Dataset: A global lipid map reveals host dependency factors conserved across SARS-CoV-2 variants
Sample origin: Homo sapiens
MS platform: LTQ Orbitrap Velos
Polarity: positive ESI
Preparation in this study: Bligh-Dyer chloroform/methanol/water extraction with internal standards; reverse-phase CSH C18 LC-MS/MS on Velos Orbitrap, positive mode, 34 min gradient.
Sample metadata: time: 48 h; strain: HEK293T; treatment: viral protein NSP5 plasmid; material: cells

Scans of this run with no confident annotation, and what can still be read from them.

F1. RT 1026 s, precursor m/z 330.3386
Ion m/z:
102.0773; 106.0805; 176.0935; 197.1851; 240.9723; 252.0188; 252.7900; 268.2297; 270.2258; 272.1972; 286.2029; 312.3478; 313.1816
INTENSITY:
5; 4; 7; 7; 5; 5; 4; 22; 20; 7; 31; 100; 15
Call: Tentative composition C20H44NO2+. Much of the strong signal is not assigned to this ion.

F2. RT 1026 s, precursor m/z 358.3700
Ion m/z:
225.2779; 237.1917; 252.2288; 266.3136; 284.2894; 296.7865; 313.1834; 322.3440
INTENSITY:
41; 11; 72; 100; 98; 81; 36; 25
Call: Tentative composition C22H48NO2+.

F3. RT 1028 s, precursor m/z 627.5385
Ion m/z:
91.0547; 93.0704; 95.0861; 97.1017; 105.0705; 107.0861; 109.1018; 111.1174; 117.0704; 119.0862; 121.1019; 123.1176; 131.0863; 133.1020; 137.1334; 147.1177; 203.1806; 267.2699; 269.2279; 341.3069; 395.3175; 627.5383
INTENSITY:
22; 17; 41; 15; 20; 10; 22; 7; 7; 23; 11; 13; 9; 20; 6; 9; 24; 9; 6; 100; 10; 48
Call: Tentative composition C41H71O4+.
Assigned peaks: 627.5383 = C41H71O4+ precursor; 395.3175 = C24H43O4+; 341.3069 = C21H41O3+; 269.2279 = C20H29+; 267.2699 = C18H35O+; 203.1806 = C15H23+; 147.1177 = C11H15+; 137.1334 = C10H17+; 133.1020 = C10H13+; 131.0863 = C10H11+; 123.1176 = C9H15+; 121.1019 = C9H13+; 119.0862 = C9H11+; 117.0704 = C9H9+; 111.1174 = C8H15+; 109.1018 = C8H13+; 107.0861 = C8H11+; 105.0705 = C8H9+; 97.1017 = C7H13+; 95.0861 = C7H11+; 93.0704 = C7H9+; 91.0547 = C7H7+

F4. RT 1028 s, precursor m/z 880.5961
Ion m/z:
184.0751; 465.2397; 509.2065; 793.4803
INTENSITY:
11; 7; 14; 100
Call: Tentative composition C45H87NO13P+. A better scan would help confirm this.

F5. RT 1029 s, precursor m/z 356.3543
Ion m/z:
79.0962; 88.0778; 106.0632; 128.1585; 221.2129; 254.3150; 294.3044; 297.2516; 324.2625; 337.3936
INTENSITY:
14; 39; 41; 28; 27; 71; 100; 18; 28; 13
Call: Tentative composition C22H46NO2+. Much of the strong signal is not assigned to this ion.

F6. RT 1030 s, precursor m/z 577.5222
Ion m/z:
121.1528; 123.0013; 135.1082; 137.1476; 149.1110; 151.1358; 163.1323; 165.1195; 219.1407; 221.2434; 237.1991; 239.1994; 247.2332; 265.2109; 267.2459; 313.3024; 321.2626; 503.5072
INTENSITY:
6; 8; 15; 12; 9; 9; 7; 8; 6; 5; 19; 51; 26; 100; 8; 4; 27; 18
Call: Tentative composition C37H69O4+. A better scan would help confirm this. Much of the strong signal is not assigned to this ion.

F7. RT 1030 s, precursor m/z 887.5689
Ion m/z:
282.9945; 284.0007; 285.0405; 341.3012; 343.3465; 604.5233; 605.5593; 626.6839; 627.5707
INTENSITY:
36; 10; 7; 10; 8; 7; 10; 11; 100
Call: Tentative composition C47H84O13P+. A better scan would help confirm this.

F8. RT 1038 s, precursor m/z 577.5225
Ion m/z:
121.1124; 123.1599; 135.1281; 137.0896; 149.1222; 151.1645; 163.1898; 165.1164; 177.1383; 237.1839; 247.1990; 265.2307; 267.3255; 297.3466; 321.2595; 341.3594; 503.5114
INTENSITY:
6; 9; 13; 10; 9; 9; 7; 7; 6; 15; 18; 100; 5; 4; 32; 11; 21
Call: Tentative composition C37H69O4+. A better scan would help confirm this. Much of the strong signal is not assigned to this ion.

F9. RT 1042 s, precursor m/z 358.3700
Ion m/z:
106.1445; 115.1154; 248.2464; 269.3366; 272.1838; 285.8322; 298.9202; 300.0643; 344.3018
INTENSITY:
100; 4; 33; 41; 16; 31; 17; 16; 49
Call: Tentative composition C22H48NO2+.

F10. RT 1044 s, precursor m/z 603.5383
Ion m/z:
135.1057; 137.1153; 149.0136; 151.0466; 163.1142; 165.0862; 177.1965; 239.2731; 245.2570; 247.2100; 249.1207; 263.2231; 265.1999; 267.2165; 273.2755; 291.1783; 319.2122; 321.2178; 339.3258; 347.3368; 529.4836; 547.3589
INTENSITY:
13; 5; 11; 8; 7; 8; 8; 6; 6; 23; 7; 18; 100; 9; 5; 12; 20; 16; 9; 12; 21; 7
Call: Ion formula C39H71O4+; adduct and structure open. A better scan would help confirm this. Much of the strong signal is not assigned to this ion.

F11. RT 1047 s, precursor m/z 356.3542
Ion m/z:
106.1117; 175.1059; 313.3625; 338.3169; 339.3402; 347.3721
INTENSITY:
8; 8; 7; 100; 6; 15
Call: Tentative composition C22H46NO2+.

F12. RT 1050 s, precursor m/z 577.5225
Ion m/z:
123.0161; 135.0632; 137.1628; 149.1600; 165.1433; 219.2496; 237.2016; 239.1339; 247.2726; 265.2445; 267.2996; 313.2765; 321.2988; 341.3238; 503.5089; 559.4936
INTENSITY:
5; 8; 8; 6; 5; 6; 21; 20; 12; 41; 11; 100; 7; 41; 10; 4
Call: Ion formula C37H69O4+; adduct and structure open. Much of the strong signal is not assigned to this ion.

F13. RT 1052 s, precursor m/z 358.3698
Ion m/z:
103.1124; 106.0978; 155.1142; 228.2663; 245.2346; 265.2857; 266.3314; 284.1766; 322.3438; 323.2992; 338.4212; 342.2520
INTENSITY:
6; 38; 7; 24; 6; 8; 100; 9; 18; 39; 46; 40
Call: Tentative composition C22H48NO2+. Much of the strong signal is not assigned to this ion.

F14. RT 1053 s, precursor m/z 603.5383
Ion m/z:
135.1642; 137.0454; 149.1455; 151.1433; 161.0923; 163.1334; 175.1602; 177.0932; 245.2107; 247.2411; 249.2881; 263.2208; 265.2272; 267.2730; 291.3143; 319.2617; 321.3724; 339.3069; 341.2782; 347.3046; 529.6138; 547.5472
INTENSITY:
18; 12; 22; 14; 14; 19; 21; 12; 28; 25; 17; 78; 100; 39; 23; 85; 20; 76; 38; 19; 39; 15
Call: Tentative composition C39H71O4+. Much of the strong signal is not assigned to this ion.

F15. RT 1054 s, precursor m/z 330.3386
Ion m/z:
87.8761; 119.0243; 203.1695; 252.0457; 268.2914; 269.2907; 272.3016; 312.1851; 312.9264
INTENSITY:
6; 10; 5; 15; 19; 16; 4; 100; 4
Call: Tentative composition C20H44NO2+. Much of the strong signal is not assigned to this ion.

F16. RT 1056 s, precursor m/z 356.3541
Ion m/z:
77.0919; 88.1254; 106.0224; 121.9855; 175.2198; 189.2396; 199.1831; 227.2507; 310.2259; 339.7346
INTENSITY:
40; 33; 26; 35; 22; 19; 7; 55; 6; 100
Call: Tentative composition C22H46NO2+. Much of the strong signal is not assigned to this ion.

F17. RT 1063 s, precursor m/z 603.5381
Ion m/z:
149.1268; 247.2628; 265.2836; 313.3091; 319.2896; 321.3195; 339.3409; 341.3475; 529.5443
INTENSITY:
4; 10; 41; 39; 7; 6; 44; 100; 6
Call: Tentative composition C39H71O4+. Much of the strong signal is not assigned to this ion.

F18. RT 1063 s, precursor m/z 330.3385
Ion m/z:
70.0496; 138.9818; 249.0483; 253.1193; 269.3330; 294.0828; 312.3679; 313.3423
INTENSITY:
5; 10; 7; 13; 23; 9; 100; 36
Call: Tentative composition C20H44NO2+. Much of the strong signal is not assigned to this ion.

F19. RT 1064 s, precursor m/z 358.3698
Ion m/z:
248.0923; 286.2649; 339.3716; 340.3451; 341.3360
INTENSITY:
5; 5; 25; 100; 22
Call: Tentative composition C22H48NO2+. A better scan would help confirm this.

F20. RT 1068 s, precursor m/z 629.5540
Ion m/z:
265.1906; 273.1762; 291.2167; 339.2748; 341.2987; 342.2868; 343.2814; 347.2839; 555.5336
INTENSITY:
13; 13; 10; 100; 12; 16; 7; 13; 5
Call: Tentative composition C41H73O4+. Much of the strong signal is not assigned to this ion.

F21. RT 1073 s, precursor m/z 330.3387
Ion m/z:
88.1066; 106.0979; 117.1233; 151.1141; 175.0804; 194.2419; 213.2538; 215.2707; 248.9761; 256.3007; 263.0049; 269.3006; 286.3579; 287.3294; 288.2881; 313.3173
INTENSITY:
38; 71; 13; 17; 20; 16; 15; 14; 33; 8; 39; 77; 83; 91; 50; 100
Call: Tentative composition C20H44NO2+. Much of the strong signal is not assigned to this ion.

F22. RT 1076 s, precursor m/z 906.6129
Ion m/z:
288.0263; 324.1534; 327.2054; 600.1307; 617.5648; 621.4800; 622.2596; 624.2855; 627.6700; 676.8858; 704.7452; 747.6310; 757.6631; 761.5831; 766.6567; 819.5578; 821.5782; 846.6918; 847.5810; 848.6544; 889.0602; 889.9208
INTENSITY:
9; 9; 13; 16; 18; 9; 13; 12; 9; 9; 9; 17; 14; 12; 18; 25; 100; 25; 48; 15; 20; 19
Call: Tentative composition C47H89NO13P+. A better scan would help confirm this.
